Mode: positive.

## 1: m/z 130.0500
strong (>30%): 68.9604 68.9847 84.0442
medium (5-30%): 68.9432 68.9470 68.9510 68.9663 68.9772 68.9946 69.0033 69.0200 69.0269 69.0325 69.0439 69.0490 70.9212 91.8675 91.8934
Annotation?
Best ion formula, uncertain: C5H8NO3+. Some main peaks are unassigned, so the spectrum may be mixed. RT 8.6 min.

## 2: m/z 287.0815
strong (>30%): 177.0675 [C7H14O3P+]
medium (5-30%): 68.9527 68.9567 68.9724 68.9804 68.9853 68.9967 [C3HO2+] 69.0042 69.0172 69.0344 69.0471 69.0638 91.8579 91.8710 91.8902 91.9176 143.0430 262.8591
What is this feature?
[M+H]+ of C9H20O6P2; best candidate, uncertain: CCC1(COP(C)(=O)OC)COP(C)(=O)OC1. A better scan would help confirm this. RT 8.7 min.
Candidates for C9H20O6P2 [M+H]+, with the chance of each: CCC1(COP(C)(=O)OC)COP(C)(=O)OC1 (0.52) | not listed (0.48)

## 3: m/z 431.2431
strong (>30%): 255.2110 [C19H27+]
medium (5-30%): 143.0276 173.0626 191.8001 191.8255 262.8641 341.2832 343.3328 353.1894
weak (<5%): 159.1165 [C12H15+] 191.8897 199.1517 262.8034 280.7184 316.7731 341.3928 348.9219 427.1913
What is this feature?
Best ion formula, uncertain: C25H35O6+. A better scan would help confirm this. RT 8.8 min.

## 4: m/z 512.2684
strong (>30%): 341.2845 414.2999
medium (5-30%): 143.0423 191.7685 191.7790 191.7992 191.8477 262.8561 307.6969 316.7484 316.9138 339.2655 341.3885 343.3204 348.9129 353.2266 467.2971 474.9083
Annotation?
Best ion formula, uncertain: C26H42NO7S+. A better scan would help confirm this. RT 8.9 min.

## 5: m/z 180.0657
strong (>30%): 105.0333 [C7H5O+ (C2H5NO2 lost)]
medium (5-30%): 68.9579 68.9622 68.9758 68.9792 68.9881 68.9941 69.0067 69.0126 69.0206 69.0242 69.0372 91.8658 91.8725 91.8815 91.9265 143.0357 162.0547 [C9H8NO2+ (H2O lost)]
Annotation?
[M+H]+ of C9H9NO3; a weak lead is Hippuric acid, O=C(O)CNC(=O)c1ccccc1 or something close to it. RT 8.9 min.

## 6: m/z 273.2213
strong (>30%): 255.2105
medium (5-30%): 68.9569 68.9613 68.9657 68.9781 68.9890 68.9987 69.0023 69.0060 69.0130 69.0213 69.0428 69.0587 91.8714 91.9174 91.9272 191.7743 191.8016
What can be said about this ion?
Best ion formula, uncertain: C19H29O+. Some main peaks are unassigned, so the spectrum may be mixed. RT 9.3 min.

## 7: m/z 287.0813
strong (>30%): 177.0675 [C7H14O3P+]
medium (5-30%): 68.9306 68.9470 68.9523 68.9558 68.9633 68.9677 68.9774 68.9850 68.9978 [C3HO2+] 69.0022 69.0155 69.0331 [C4H5O+] 69.0497 91.8714 143.0509 191.7897 262.8554
What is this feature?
Best ion formula, uncertain: C9H21O6P2+. A better scan would help confirm this. RT 9.5 min.
Candidates for C9H20O6P2 [M+H]+, with the chance of each: CCC1(COP(C)(=O)OC)COP(C)(=O)OC1 (0.24) | not listed (0.76)

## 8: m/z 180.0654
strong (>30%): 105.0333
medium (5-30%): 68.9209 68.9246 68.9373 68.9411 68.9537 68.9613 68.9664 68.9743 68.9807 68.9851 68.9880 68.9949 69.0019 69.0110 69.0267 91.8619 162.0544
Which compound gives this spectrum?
[M+H]+ of C9H9NO3; best candidate, uncertain: Hippuric acid, O=C(O)CNC(=O)c1ccccc1. Some main peaks are unassigned, so the spectrum may be mixed. RT 9.7 min.

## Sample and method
Species: Homo sapiens
MS platform: LTQ Orbitrap
Study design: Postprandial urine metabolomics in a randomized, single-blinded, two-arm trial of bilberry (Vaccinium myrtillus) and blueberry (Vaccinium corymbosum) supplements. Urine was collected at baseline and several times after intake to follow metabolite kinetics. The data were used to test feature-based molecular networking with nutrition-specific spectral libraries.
Sample metadata: time: 30 min; material: urine; method: positive ionization, DDA, LTQ Orbitrap; treatment: blueberry (Vaccinium corymbosum) supplement
Project: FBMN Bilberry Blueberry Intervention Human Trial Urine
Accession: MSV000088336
